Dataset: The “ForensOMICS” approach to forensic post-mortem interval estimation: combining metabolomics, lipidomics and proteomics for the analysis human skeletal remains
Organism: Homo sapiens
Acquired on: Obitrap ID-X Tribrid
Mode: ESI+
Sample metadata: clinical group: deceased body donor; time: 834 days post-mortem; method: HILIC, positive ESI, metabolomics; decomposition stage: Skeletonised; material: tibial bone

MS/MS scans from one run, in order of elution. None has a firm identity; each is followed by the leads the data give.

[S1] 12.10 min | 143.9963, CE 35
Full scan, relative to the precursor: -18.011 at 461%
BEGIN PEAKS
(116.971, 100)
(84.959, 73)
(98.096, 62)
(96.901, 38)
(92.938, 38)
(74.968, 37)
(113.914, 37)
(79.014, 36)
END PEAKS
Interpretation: Likely inorganic or metal-containing ion. Confidence 0.65.

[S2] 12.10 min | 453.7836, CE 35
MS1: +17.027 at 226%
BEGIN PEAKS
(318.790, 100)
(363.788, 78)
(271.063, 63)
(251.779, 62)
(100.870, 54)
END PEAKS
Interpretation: Likely inorganic or metal-containing ion. Confidence 0.65.

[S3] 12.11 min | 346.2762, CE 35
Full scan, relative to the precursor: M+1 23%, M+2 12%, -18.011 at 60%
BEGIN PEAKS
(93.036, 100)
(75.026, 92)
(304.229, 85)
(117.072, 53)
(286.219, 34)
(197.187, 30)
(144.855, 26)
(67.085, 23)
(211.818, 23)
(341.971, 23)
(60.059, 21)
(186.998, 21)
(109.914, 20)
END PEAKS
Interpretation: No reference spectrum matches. Ranked ion formulas (unconfirmed): C19H40NO2S+ (score 0.22, explains 45%). Mass differences fit C3H6 to 304.229.
